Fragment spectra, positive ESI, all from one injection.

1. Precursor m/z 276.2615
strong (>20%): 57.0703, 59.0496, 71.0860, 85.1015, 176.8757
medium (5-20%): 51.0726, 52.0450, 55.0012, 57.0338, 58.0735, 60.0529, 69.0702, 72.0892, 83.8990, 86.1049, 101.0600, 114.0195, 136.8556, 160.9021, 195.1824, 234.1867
Likely formula C16H34O3 ([M+H]+, ion C16H35O3+). What was isolated is the M+1 isotope of that ion. Retention time: 649 s. Energy setting: 35.

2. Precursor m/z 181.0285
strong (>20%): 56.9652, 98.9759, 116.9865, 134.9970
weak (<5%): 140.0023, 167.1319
Likely inorganic or metal-containing ion. Retention time: 649 s. Energy setting: 35.

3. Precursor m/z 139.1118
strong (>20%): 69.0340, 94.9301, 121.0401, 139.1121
Likely formula C9H14O ([M+H]+, ion C9H15O+). Retention time: 649 s. Energy setting: 35.
Ranked candidates for C9H14O [M+H]+: Isophorone, CC1=CC(=O)CC(C)(C)C1: 28%; 2-pentylfuran, CCCCCc1ccco1: 9%; other: 63%

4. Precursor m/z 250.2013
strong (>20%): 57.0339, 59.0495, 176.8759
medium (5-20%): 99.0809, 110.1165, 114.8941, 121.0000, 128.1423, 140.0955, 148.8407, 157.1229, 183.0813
Ion formula probably C12H28NO4+. Retention time: 650 s. Energy setting: 35.
Ranked candidates for C12H24O4 [M+NH4]+: C=CCOCC(C)OCC(C)OCC(C)O: 31%; 2-[2-(2-prop-2-enoxypropoxy)propoxy]propan-1-ol, C=CCOC(C)COC(C)COC(C)CO: 5%; other: 64%

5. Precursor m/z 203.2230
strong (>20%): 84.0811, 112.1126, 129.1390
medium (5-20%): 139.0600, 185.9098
Likely Spermine, NCCCNCCCCNCCCN (C10H26N4, [M+H]+). Some main peaks are unassigned, so the spectrum may be mixed. Retention time: 650 s. Energy setting: 35.

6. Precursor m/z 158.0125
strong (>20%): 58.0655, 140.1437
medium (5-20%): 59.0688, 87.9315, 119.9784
Unknown. The spectrum may be mixed. Retention time: 650 s. Energy setting: 35.

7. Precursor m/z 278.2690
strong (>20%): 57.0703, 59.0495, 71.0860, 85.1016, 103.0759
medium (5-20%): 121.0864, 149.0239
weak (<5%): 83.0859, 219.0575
Peaks explained: 121.0864 C5H13O3+, 103.0759 C5H11O2+, 85.1016 C6H13+, 71.0860 C5H11+, 59.0495 C3H7O+, 57.0703 C4H9+. [M+NH4]+ of C15H32O3; a weak lead is 1-[2-(2-methoxyethoxy)ethoxy]decane, CCCCCCCCCCOCCOCCOC or something close to it. Retention time: 651 s. Energy setting: 35.
Ranked candidates for C15H32O3 [M+NH4]+: 1-[2-(2-methoxyethoxy)ethoxy]decane, CCCCCCCCCCOCCOCCOC: 52%; 2-(1-decoxypropan-2-yloxy)ethanol, CCCCCCCCCCOCC(C)OCCO: 4%; other: 44%

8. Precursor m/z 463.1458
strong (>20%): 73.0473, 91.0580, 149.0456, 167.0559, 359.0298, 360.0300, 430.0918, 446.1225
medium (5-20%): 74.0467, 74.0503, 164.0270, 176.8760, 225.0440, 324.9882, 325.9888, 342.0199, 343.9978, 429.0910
Likely siloxane background ion. Retention time: 651 s. Energy setting: 35.

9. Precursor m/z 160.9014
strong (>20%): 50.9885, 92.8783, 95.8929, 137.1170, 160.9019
Likely inorganic or metal-containing ion. This scan alone may not settle the call. Retention time: 651 s. Energy setting: 35.

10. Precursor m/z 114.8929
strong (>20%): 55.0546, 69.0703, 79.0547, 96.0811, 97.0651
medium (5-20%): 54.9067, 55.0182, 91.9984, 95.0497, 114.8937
No annotation. The spectrum may be mixed. Retention time: 651 s. Energy setting: 35.

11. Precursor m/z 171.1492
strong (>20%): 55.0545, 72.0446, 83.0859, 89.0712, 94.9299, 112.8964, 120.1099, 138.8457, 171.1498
[M+H]+ of C9H18N2O; best candidate, uncertain: 3-Cyclohexyl-1,1-dimethylurea, CN(C)C(=O)NC1CCCCC1. Retention time: 652 s. Energy setting: 35.
Ranked candidates for C9H18N2O [M+H]+: 3-Cyclohexyl-1,1-dimethylurea, CN(C)C(=O)NC1CCCCC1: 60%; N,N,4,4,6-pentamethyl-5,6-dihydro-1,3-oxazin-2-amine, CC1CC(C)(C)N=C(N(C)C)O1: 5%; other: 35%

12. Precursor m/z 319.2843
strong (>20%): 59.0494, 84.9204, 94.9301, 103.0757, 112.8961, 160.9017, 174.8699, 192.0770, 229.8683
Ion formula probably C18H39O4+. Another ion of the same compound would help confirm this. Some main peaks are unassigned, so the spectrum may be mixed. Retention time: 652 s. Energy setting: 35.

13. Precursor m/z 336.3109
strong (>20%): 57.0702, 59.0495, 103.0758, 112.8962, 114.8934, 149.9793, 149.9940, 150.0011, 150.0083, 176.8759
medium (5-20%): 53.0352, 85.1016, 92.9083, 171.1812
Likely formula C18H38O4 ([M+NH4]+, ion C18H42NO4+). Some main peaks are unassigned, so the spectrum may be mixed. Retention time: 652 s. Energy setting: 35.

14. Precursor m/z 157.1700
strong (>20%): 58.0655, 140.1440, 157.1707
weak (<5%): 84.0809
[M+H]+ of C9H20N2; best candidate, uncertain: 4-Amino-2,2,6,6-tetramethylpyridine, CC1(C)CC(N)CC(C)(C)N1. Retention time: 653 s. Energy setting: 35.
Ranked candidates for C9H20N2 [M+H]+: 4-Amino-2,2,6,6-tetramethylpyridine, CC1(C)CC(N)CC(C)(C)N1: 66%; other: 34%

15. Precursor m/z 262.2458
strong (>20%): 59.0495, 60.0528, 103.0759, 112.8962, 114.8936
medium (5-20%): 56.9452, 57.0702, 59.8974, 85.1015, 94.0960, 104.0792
Ion formula C15H33O3+; adduct and structure open. What was isolated is the M+1 isotope of that ion. Retention time: 653 s. Energy setting: 35.

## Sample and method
Organism or sample type: Vibrio cholerae
Acquired on: Thermo Fusion Orbitrap
Study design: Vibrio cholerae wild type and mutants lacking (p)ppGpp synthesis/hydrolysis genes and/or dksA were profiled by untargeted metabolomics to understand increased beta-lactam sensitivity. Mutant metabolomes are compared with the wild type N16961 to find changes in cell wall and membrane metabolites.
Material: bacterial cells
Strain: N16961 background
Method: hilic pos
Run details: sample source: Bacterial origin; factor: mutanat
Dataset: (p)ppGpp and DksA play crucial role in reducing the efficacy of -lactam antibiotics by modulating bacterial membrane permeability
